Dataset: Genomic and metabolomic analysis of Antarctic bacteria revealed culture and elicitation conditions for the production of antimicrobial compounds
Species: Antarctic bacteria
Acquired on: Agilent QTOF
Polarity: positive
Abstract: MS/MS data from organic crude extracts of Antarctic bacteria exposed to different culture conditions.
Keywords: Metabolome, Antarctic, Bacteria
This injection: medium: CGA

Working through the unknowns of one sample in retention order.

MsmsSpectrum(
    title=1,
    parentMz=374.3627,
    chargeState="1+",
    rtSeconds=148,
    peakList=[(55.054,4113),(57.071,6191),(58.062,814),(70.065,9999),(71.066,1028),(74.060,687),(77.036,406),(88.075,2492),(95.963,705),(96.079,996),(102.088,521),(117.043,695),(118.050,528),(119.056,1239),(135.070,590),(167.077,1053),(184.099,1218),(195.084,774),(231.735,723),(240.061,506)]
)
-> Ion formula probably C22H48NO3+. Another ion of the same compound would help confirm this.
Peaks:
  96.079 C6H10N+
  88.075 C4H10NO+
  74.060 C3H8NO+
  70.065 C4H8N+
  57.071 C4H9+
  55.054 C4H7+

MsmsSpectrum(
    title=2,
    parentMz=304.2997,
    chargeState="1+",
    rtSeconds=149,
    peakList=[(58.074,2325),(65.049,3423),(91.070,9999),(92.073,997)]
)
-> Composition C21H38N+; not identified further. Much of the strong signal is not assigned to this ion.

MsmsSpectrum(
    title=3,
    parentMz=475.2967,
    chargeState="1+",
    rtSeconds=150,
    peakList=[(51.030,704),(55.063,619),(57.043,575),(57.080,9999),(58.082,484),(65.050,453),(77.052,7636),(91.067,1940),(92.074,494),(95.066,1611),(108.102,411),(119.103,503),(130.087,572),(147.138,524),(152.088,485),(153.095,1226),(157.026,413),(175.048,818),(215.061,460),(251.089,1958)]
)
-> Low-mass fragments fit 147.138 C8H19O2+, 57.043 C2H5N2+. No formula scored well. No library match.

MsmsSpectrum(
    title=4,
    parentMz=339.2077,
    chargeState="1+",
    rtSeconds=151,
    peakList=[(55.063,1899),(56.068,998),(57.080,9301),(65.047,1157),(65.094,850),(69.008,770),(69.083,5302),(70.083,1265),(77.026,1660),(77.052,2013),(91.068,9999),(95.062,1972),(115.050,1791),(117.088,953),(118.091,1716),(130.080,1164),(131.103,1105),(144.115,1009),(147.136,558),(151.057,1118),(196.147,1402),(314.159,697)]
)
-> Ion formula probably C21H27N2O2+. This scan alone may not settle the call. Much of the strong signal is not assigned to this ion.

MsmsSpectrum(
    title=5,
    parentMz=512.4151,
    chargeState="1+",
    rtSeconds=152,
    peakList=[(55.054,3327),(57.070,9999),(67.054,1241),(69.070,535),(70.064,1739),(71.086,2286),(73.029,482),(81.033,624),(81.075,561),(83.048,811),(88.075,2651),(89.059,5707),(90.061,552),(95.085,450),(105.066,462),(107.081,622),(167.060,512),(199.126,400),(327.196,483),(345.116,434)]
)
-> Ion formula probably C26H58NO8+.
Peaks:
  95.085 C7H11+
  89.059 C4H9O2+
  83.048 C5H7O+
  81.033 C5H5O+
  73.029 C3H5O2+
  71.086 C5H11+
  69.070 C5H9+
  67.054 C5H7+
  57.070 C4H9+
  55.054 C4H7+

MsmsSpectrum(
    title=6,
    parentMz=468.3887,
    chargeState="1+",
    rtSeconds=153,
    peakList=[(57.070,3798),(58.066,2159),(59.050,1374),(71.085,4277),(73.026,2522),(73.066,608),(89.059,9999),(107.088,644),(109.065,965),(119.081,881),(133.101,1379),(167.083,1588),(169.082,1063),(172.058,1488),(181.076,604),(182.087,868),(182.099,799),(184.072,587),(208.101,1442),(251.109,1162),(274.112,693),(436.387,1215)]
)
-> Ion formula probably C24H54NO7+.
Peaks:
  133.101 C10H13+
  109.065 C7H9O+
  73.066 C4H9O+
  71.085 C5H11+
  59.050 C3H7O+
  57.070 C4H9+

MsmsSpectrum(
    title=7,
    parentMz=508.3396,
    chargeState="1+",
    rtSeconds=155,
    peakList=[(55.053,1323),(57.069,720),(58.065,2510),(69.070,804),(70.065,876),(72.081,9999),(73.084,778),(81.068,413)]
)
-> Low-mass fragments fit 72.081 C4H10N+, 70.065 C4H8N+, 69.070 C5H9+, 58.065 C3H8N+, 57.069 C4H9+, 55.053 C4H7+. Formula candidates: C32H46NO4+ 0.44. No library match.

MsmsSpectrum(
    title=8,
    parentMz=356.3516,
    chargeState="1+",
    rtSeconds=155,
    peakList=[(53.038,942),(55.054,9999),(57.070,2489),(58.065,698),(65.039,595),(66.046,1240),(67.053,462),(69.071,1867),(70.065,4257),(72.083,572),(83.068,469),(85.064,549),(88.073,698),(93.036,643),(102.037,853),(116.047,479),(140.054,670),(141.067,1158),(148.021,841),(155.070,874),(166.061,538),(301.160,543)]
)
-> Ion formula probably C22H46NO2+.
Possible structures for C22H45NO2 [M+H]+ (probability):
  n-oleyldiethanolamine, CCCCCCCCC=CCCCCCCCCN(CCO)CCO (9%)
  none of these (91%)
Peaks:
  85.064 C5H9O+
  70.065 C4H8N+
  69.071 C5H9+
  65.039 C5H5+
  58.065 C3H8N+
  57.070 C4H9+
  55.054 C4H7+
  53.038 C4H5+

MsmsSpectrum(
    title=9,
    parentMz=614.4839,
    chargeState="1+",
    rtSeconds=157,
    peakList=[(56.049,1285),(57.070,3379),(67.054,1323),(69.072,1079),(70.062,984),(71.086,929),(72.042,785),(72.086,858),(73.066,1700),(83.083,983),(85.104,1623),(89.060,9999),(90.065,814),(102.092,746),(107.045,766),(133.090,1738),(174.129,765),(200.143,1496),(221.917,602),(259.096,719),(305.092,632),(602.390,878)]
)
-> C31H68NO10+; most likely C31H64O10 as [M+NH4]+. No structure assigned. Class: Organooxygen compounds.
Possible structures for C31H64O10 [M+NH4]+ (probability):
  CCCCCCCCCCCCCOCCOCCOCCOCCOCCOCCOCCOCCOCCO (38%)
  none of these (62%)
Peaks:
  200.143 C14H18N+
  89.060 C4H9O2+
  73.066 C4H9O+
  71.086 C5H11+
  67.054 C5H7+
  57.070 C4H9+

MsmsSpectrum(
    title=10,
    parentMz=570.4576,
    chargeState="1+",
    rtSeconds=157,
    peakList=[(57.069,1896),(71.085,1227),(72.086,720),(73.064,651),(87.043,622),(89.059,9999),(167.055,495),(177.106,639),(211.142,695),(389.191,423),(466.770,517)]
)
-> C29H64NO9+; most likely C29H60O9 as [M+NH4]+. No structure assigned. Class: Organooxygen compounds. This scan alone may not settle the call.
Peaks:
  167.055 C5H11O6+
  89.059 C4H9O2+
  87.043 C4H7O2+
  73.064 C4H9O+
  71.085 C5H11+
  57.069 C4H9+

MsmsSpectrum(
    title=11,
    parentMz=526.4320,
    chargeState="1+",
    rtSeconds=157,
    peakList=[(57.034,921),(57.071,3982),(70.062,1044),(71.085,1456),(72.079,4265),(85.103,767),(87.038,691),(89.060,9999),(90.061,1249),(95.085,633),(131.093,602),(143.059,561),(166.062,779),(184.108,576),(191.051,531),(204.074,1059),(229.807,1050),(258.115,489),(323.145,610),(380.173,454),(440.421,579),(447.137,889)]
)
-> Ion formula probably C27H60NO8+. This scan alone may not settle the call.
Peaks:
  258.115 C8H20NO8+
  95.085 C7H11+
  85.103 C6H13+
  71.085 C5H11+
  57.071 C4H9+
  57.034 C3H5O+

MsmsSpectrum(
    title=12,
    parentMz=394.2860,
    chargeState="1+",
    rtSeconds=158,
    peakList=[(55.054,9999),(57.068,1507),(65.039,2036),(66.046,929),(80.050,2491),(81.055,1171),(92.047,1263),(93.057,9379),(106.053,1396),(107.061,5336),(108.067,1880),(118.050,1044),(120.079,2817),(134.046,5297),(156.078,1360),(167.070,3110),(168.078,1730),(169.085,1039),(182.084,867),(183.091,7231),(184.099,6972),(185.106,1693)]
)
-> Low-mass fragments fit 80.050 C5H6N+, 65.039 C5H5+, 57.068 C4H9+, 55.054 C4H7+. No formula scored well. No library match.

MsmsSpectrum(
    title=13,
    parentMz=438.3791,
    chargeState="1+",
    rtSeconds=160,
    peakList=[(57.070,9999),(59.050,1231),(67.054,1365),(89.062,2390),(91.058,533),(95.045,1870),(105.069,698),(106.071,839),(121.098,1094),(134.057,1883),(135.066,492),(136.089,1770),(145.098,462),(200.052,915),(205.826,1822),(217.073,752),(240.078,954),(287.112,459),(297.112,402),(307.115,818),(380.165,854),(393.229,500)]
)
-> C23H52NO6+; most likely C23H48O6 as [M+NH4]+. No structure assigned. Class: Organooxygen compounds. This scan alone may not settle the call.
Possible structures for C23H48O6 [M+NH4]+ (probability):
  2-[2-[2-[2-(2-tridecoxyethoxy)ethoxy]ethoxy]ethoxy]ethanol, CCCCCCCCCCCCCOCCOCCOCCOCCOCCO (21%)
  none of these (79%)
Peaks:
  135.066 C5H11O4+
  105.069 C8H9+
  67.054 C5H7+
  59.050 C3H7O+
  57.070 C4H9+

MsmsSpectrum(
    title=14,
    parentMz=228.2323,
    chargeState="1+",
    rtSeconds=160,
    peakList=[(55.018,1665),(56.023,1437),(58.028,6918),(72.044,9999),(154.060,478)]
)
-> Ion formula probably C14H30NO+.
Possible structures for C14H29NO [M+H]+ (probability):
  NN-Dimethyllauramide, CCCCCCCCCCCC(=O)N(C)C (12%)
  none of these (88%)
Peaks:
  72.044 C3H6NO+
  58.028 C2H4NO+
  55.018 C3H3O+

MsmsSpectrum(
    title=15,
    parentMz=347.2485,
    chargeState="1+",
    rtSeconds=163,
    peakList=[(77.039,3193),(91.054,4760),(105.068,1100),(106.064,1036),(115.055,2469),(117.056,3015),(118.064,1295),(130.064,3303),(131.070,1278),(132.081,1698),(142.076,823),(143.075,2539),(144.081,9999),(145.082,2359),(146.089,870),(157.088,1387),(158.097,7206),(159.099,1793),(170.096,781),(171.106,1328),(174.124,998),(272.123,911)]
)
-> Ion formula probably C24H31N2+.
Possible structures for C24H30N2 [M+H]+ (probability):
  CC1=CC(C)(C)Nc2ccc(C3(C)CC(C)(C)Nc4ccccc43)cc21 (16%)
  none of these (84%)
Peaks:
  170.096 C12H12N+
  158.097 C11H12N+
  144.081 C10H10N+
  132.081 C9H10N+
  130.064 C9H8N+
  118.064 C8H8N+
  115.055 C9H7+
  106.064 C7H8N+
  91.054 C7H7+
  77.039 C6H5+
